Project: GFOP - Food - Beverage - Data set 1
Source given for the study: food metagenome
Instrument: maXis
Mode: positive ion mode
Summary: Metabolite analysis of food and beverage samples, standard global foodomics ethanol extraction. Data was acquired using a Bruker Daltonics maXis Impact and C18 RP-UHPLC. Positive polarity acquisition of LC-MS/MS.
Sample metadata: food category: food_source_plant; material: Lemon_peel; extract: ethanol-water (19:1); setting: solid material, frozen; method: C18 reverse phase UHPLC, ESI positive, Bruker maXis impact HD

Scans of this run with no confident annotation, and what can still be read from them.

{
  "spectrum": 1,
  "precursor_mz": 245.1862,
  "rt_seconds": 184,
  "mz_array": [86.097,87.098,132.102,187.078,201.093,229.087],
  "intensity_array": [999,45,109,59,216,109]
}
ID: C12H25N2O3+; most likely C12H24N2O3 as [M+H]+. No structure assigned. Class: Carboxylic acids and derivatives. This scan alone may not settle the call. (p = 0.88).
Possible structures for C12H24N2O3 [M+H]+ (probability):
30% Leucylleucine, CC(C)CC(N)C(=O)NC(CC(C)C)C(=O)O
8% H-Leu-Ile-OH, CCC(C)C(NC(=O)C(N)CC(C)C)C(=O)O
62% other

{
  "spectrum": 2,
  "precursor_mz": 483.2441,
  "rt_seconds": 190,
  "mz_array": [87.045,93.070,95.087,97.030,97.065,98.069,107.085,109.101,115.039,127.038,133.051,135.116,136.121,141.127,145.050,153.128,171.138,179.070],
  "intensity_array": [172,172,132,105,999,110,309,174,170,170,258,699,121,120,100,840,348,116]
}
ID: Fragment formulas: 171.138 C10H19O2+, 153.128 C10H17O+, 109.101 C8H13+, 107.085 C8H11+, 97.065 C6H9O+, 87.045 C4H7O2+. C21H39O12+; most likely C21H38O12 as [M+H]+. No structure assigned. (p = 0.79)

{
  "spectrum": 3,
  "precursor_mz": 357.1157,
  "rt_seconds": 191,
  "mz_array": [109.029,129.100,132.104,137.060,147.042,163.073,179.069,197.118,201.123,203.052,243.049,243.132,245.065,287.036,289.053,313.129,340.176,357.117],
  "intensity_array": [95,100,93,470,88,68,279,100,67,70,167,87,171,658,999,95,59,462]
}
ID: Precursor loses C5H8 to 289.053. Small ions: 109.029 C6H5O2+. Formula: undetermined. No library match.

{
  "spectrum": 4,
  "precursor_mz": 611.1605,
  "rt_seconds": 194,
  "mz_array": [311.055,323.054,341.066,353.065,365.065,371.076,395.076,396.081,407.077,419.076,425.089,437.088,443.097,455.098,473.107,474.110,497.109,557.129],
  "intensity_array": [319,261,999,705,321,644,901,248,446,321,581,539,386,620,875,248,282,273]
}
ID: Precursor loses 3 H2O to 557.129. Assigned ions: 473.107 C23H21O11+, 353.065 C19H13O7+, 341.066 C18H13O7+. Ion formula C27H31O16+; adduct and structure open.

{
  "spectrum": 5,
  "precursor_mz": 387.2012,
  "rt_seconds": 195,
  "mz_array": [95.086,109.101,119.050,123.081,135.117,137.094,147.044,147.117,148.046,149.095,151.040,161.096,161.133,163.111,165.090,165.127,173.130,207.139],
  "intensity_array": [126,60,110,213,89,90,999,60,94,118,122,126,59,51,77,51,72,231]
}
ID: Peaks explained: 207.139 C13H19O2+, 147.044 C9H7O2+. C19H31O8+; most likely C19H30O8 as [M+H]+. No structure assigned. (p = 0.76).
Possible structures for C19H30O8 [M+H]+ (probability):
18% Macarangioside D, CC(C=CC1C(CO)=CC(=O)CC1(C)C)OC1OC(CO)C(O)C(O)C1O
6% CC1=CC(=O)CC(C)(C)C1C=CC(CO)OC1OC(CO)C(O)C(O)C1O
4% Apocynoside I, CC(O)C=CC1C(COC2OC(CO)C(O)C(O)C2O)=CC(=O)CC1(C)C
4% CC1=C(C=CC(C)OC2OC(CO)C(O)C(O)C2O)C(C)(C)C(O)C(=O)C1
68% other

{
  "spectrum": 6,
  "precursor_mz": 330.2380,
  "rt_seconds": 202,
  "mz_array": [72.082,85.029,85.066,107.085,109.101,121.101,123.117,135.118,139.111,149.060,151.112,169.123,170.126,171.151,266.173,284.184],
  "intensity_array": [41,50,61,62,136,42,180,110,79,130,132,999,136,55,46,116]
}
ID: C16H32N3O4+; most likely C16H31N3O4 as [M+H]+. No structure assigned. This scan alone may not settle the call. (p = 0.74).
Possible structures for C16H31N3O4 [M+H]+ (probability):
21% Val-Val-Ile, CCC(C)C(NC(=O)C(NC(=O)C(N)C(C)C)C(C)C)C(=O)O
7% Val-Val-Leu, CC(C)CC(NC(=O)C(NC(=O)C(N)C(C)C)C(C)C)C(=O)O
72% other

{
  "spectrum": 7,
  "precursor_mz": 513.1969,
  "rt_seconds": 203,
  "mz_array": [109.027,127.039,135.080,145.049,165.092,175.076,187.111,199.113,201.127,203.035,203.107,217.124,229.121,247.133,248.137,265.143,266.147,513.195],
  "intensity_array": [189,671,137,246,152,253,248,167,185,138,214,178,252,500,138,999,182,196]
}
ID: Fragments: 265.143 C15H21O4+, 247.133 C15H19O3+, 175.076 C11H11O2+, 127.039 C6H7O3+. C24H33O12+; most likely C24H32O12 as [M+H]+. No structure assigned. (p = 0.83)

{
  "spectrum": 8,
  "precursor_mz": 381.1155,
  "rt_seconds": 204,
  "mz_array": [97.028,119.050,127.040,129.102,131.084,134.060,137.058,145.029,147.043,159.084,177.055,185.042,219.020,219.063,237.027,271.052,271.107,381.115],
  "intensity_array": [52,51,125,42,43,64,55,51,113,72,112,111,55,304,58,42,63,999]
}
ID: Precursor loses C6H10O5 to 219.063. Small ions: 129.102 C6H13N2O+, 97.028 C5H5O2+. Formula: undetermined. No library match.

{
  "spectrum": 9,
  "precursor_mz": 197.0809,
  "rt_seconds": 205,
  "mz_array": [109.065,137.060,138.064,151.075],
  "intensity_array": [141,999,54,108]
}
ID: Precursor loses CH2O2 to 151.075, C2H4O2 to 137.060. Peaks explained: 151.075 C9H11O2+, 137.060 C8H9O2+, 109.065 C7H9O+. C10H13O4+; most likely C10H12O4 as [M+H]+. No structure assigned. (p = 0.89)

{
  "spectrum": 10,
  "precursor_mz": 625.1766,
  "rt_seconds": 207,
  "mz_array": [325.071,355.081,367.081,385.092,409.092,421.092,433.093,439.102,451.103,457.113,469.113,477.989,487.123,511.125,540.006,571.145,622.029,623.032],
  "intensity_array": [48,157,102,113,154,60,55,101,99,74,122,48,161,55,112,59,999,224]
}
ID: Main product ions: 487.123 C24H23O11+, 385.092 C20H17O8+, 367.081 C20H15O7+, 355.081 C19H15O7+. Ion formula C28H33O16+; adduct and structure open. Much of the strong signal is not assigned to this ion.

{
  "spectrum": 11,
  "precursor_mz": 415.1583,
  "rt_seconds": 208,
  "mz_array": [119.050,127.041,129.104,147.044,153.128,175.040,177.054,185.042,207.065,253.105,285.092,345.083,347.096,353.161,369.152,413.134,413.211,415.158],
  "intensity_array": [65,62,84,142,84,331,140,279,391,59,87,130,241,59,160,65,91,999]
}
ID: Precursor loses CH2O2 to 369.152, C5H8 to 347.096, C6H10O5 to 253.105. Formula: undetermined. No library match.

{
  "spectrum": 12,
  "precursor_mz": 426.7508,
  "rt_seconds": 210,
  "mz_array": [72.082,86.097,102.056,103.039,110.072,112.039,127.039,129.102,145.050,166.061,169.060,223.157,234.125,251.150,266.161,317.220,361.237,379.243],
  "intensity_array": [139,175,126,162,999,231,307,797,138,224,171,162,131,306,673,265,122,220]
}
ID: Small ions: 166.061 C7H8N3O2+, 129.102 C6H13N2O+, 127.039 C6H7O3+, 112.039 C5H6NO2+, 103.039 C4H7O3+. Formula: undetermined. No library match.

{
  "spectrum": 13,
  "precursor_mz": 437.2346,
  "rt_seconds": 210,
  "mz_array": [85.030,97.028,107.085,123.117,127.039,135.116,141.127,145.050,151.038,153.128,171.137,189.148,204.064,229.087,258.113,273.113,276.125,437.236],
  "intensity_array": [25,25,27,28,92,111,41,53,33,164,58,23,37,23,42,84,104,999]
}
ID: Small ions: 153.128 C10H17O+, 127.039 C6H7O3+, 123.117 C9H15+. Formula: undetermined. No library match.

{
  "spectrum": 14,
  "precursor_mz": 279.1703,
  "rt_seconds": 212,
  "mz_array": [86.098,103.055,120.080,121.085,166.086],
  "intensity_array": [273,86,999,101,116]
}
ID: [M+H]+ of C15H22N2O3; a weak lead is 2-[[(2S)-2-amino-3-phenylpropanoyl]amino]hexanoic acid, CCCCC(NC(=O)C(N)Cc1ccccc1)C(=O)O or something close to it. Class: Carboxylic acids and derivatives. This scan alone may not settle the call. (p = 0.52)

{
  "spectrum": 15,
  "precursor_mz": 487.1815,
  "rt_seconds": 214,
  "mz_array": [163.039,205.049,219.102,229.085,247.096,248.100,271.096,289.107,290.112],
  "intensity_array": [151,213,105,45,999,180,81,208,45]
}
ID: Peaks explained: 289.107 C16H17O5+, 247.096 C14H15O4+, 205.049 C11H9O4+, 163.039 C9H7O3+. C22H31O12+; most likely C22H30O12 as [M+H]+. No structure assigned. (p = 0.82).
Possible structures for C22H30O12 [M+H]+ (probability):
12% CC(C)(O)CC(O)Oc1c(CCC(=O)O)c(OC2OC(CO)C(O)C(O)C2O)cc2occc12
6% CC(C)(O)C(O)COc1c(OC2OC(CO)C(O)C(O)C2O)c(CCC(=O)O)cc2ccoc12 (in silico)
82% other

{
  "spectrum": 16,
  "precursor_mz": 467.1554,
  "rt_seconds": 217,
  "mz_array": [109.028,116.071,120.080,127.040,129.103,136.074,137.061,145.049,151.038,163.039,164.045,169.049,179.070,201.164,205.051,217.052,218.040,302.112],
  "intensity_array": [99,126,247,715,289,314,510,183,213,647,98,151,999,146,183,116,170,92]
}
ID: Small ions: 127.040 C6H7O3+, 120.080 C8H10N+, 116.071 C5H10NO2+. Formula: undetermined. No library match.

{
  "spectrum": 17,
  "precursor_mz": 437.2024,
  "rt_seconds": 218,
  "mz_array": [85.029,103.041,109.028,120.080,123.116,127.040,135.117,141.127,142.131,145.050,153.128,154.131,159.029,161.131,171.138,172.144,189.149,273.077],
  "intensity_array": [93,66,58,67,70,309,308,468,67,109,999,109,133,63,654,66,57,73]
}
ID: Assigned ions: 171.138 C10H19O2+, 153.128 C10H17O+. C19H33O11+; most likely C19H32O11 as [M+H]+. No structure assigned. (p = 0.77)

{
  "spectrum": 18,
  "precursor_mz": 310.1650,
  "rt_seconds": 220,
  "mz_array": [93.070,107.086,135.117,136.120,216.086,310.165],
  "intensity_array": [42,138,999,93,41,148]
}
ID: Precursor loses C8H13NO5 to 107.086. Fragments: 135.117 C10H15+, 107.086 C8H11+, 93.070 C7H9+. Tentative composition C16H24NO5+. (p = 0.53)

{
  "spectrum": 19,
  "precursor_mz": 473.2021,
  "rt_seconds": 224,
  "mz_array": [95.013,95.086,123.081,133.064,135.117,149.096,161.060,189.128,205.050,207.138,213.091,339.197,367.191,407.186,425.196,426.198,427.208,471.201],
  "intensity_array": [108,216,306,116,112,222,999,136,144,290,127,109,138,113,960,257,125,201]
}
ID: Precursor loses C12H20O10 to 149.096. C22H33O11+; most likely C22H32O11 as [M+H]+. No structure assigned. This scan alone may not settle the call. (p = 0.85)

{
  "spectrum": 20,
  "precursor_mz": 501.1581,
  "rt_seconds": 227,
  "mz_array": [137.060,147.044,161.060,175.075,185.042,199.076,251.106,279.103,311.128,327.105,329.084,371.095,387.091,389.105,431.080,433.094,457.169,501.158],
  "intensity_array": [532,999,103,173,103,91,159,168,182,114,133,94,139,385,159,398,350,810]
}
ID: Precursor loses CO2 to 457.169, C5H8 to 433.094. C20H30NaO13+; most likely C20H30O13 as [M+Na]+. No structure assigned. This scan alone may not settle the call. (p = 0.80)

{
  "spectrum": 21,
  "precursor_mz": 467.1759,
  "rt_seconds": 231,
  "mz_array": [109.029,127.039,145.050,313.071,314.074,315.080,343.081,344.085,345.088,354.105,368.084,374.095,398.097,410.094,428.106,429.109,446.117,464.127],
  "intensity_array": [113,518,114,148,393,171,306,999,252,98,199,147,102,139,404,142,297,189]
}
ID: Tentative composition C19H31O13+. This scan alone may not settle the call. Much of the strong signal is not assigned to this ion.

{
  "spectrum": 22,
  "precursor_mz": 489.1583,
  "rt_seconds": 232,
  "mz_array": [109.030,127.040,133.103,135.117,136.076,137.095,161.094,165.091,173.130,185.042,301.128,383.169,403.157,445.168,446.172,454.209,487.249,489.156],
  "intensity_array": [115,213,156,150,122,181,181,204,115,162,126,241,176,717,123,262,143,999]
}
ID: Precursor loses CO2 to 445.168, C3H2O3 to 403.157. C19H30NaO13+; most likely C19H30O13 as [M+Na]+. No structure assigned. This ion alone may not settle the call. (p = 0.70)

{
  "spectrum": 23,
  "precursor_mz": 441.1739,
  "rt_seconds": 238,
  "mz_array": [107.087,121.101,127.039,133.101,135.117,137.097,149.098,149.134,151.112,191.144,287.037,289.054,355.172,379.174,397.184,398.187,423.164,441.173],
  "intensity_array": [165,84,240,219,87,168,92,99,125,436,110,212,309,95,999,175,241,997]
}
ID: Precursor loses H2O to 423.164, CO2 to 397.184. Fragments: 423.164 C19H28NaO9+, 397.184 C18H30NaO8+, 355.172 C16H28NaO7+, 191.144 C13H19O+. C19H30NaO10+; most likely C19H30O10 as [M+Na]+. No structure assigned. (p = 0.89)

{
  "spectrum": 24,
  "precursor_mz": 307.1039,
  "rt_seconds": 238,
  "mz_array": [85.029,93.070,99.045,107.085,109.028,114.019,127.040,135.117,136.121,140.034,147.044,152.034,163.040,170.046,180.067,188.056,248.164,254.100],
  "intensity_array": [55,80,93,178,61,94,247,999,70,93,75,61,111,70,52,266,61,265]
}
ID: Precursor loses C6H12O6 to 127.040. Peaks explained: 163.040 C9H7O3+, 127.040 C6H7O3+, 107.085 C8H11+. Tentative composition C12H19O9+. (p = 0.67).
Possible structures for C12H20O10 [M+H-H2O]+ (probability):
30% CC(O)(CC(=O)O)CC(=O)OCC1OC(O)C(O)C(O)C1O
70% other

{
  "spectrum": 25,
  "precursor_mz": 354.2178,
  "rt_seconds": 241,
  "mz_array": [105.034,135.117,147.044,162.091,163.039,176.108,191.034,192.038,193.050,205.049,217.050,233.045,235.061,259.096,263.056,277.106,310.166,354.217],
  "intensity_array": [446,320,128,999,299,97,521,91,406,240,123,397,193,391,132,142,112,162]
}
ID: Fragments: 162.091 C10H12NO+, 147.044 C9H7O2+, 135.117 C10H15+, 105.034 C7H5O+. C21H28N3O2+; most likely C21H27N3O2 as [M+H]+. No structure assigned. Much of the strong signal is not assigned to this ion.
